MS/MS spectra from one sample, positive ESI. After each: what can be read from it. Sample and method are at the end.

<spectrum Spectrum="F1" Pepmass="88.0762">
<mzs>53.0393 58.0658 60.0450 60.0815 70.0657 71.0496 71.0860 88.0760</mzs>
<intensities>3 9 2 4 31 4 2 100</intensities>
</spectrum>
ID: C4H10NO+; most likely C4H9NO as [M+H]+. No structure assigned. Estimated probability 0.82. Retention time: 32.9 min.
Assigned peaks: m/z 53.0393 C4H5+ (H2O + NH3 lost) | m/z 58.0658 C3H8N+ (CH2O lost) | m/z 60.0450 C2H6NO+ (C2H4 lost) | m/z 60.0815 C3H10N+ (CO lost) | m/z 70.0657 C4H8N+ (H2O lost) | m/z 71.0496 C4H7O+ (NH3 lost) | m/z 88.0760 precursor
Possible structures for C4H9NO [M+H]+ (probability): 2-methylazetidin-2-ol, CC1(O)CCN1: 0.07 | 3-aminobut-3-en-2-ol, C=C(N)C(C)O: 0.05 | 1-imino-2-methylpropan-2-ol, CC(C)(O)C=N: 0.03 | not listed: 0.85

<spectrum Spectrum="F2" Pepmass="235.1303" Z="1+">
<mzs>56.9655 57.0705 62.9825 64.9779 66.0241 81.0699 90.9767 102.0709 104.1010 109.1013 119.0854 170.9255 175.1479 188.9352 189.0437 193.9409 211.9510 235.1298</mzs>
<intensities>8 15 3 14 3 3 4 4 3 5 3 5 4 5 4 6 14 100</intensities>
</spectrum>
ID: By mass alone: 109.1013 C8H13+, 81.0699 C6H9+. Retention time: 32.9 min.

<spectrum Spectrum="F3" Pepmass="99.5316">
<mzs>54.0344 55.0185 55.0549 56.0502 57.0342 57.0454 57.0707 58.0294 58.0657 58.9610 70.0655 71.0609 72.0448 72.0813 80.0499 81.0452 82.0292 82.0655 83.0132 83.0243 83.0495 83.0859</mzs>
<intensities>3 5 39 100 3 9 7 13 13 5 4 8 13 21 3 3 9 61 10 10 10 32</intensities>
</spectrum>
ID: No confident match or formula. Retention time: 32.9 min.

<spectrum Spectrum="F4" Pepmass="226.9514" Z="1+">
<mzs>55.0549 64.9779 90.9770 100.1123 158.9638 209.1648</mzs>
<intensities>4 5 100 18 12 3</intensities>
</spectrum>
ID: Reads as inorganic or metal-containing ion. Estimated probability 0.80. Retention time: 32.9 min.

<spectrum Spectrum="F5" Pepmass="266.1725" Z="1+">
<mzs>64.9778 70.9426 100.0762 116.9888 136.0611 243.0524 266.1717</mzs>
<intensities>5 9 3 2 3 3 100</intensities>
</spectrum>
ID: The ion is C13H25NNaO3+. This ion alone may not settle the call. Retention time: 32.9 min.

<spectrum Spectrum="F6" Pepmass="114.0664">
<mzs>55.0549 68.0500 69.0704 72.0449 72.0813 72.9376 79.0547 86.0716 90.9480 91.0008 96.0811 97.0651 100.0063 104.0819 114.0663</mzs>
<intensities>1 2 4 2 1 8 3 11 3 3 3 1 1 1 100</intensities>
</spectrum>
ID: Tentatively Creatinine, CN1CC(=O)NC1=N or a related isomer (C4H7N3O, [M+H]+). Retention time: 32.9 min.

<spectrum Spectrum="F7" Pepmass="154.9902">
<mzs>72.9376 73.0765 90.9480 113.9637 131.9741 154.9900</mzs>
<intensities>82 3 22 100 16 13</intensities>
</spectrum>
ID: Reads as inorganic or metal-containing ion. Estimated probability 0.80. Retention time: 32.9 min.

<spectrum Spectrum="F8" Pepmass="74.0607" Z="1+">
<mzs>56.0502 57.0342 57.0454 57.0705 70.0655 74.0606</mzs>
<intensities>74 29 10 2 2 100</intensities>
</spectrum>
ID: Ion formula probably C3H8NO+. Estimated probability 0.89. Retention time: 33.0 min.
Assigned peaks: m/z 56.0502 C3H6N+ (H2O lost) | m/z 57.0342 C3H5O+ (NH3 lost) | m/z 74.0606 precursor
Possible structures for C3H7NO [M+H]+ (probability): 2-aminoprop-2-en-1-ol, C=C(N)CO: 0.15 | N-Methylacetamide, CNC(C)=O: 0.11 | Propanamide, CCC(N)=O: 0.09 | 3-aminoprop-2-en-1-ol, NC=CCO: 0.08 | Aminoacetone, CC(=O)CN: 0.07 | not listed: 0.50

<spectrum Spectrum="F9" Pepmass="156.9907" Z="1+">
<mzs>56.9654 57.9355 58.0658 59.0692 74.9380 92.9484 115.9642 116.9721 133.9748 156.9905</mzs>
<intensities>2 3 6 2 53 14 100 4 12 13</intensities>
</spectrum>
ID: Reads as inorganic or metal-containing ion. Estimated probability 0.80. Retention time: 33.0 min.

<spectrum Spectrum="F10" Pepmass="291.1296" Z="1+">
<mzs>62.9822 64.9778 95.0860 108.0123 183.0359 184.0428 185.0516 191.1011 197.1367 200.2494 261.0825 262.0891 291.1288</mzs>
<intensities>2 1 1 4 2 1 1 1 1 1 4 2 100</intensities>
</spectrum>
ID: Likely Ethyltriphenylphosphonium, CC[P+](c1ccccc1)(c1ccccc1)c1ccccc1 (C20H20P, [M]+). Class: Benzene and substituted derivatives. Estimated probability 0.86. Retention time: 33.0 min.
Assigned peaks: m/z 108.0123 C6H5P+• | m/z 183.0359 C12H8P+ | m/z 184.0428 C12H9P+• | m/z 185.0516 C12H10P+ | m/z 261.0825 C18H14P+ (C2H6 lost) | m/z 291.1288 precursor
Possible structures for C20H20P [M]+ (probability): Ethyltriphenylphosphonium, CC[P+](c1ccccc1)(c1ccccc1)c1ccccc1: 0.86 | not listed: 0.14

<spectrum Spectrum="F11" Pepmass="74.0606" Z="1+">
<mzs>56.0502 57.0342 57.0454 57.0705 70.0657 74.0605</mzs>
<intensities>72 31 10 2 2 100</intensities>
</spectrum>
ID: Ion formula probably C3H8NO+. Estimated probability 0.83. Retention time: 33.3 min.
Assigned peaks: m/z 56.0502 C3H6N+ (H2O lost) | m/z 57.0342 C3H5O+ (NH3 lost) | m/z 74.0605 precursor
Possible structures for C3H7NO [M+H]+ (probability): 2-aminoprop-2-en-1-ol, C=C(N)CO: 0.09 | N-Methylacetamide, CNC(C)=O: 0.08 | Propanamide, CCC(N)=O: 0.07 | Aminoacetone, CC(=O)CN: 0.06 | 3-aminoprop-2-en-1-ol, NC=CCO: 0.06 | not listed: 0.64

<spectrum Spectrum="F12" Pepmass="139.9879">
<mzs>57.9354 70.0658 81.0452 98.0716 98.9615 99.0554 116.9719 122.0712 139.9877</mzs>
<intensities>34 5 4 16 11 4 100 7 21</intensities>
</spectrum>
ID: Unknown. Retention time: 33.4 min.

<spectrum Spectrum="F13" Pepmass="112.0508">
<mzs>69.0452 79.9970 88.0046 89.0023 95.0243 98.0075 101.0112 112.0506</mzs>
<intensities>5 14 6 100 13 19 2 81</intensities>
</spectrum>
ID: Ion formula probably C4H6N3O+. Much of the strong signal is not assigned to this ion. Retention time: 33.5 min.

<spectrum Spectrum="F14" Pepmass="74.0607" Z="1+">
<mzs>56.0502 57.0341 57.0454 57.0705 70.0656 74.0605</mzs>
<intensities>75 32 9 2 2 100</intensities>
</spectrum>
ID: Ion formula probably C3H8NO+. Estimated probability 0.89. Retention time: 33.5 min.
Assigned peaks: m/z 56.0502 C3H6N+ (H2O lost) | m/z 57.0341 C3H5O+ (NH3 lost) | m/z 74.0605 precursor
Possible structures for C3H7NO [M+H]+ (probability): 2-aminoprop-2-en-1-ol, C=C(N)CO: 0.15 | N-Methylacetamide, CNC(C)=O: 0.11 | Propanamide, CCC(N)=O: 0.09 | 3-aminoprop-2-en-1-ol, NC=CCO: 0.08 | Aminoacetone, CC(=O)CN: 0.07 | not listed: 0.50

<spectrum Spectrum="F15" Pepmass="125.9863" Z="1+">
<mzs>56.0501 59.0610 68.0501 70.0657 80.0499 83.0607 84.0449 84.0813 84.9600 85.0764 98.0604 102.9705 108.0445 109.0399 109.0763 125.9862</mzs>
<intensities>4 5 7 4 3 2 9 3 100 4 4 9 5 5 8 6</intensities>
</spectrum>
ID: Unassigned. Retention time: 33.5 min.

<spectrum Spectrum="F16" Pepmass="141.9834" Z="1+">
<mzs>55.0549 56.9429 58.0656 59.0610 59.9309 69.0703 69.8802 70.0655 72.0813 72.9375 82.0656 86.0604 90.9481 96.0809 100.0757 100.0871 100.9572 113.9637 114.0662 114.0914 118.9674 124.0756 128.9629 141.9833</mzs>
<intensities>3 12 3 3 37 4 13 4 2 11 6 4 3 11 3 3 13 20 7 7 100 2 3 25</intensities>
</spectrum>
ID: Unassigned. Retention time: 33.6 min.

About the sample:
MS platform: Q Exactive Plus
Method: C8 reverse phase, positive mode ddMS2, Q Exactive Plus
Run type: blank
Study: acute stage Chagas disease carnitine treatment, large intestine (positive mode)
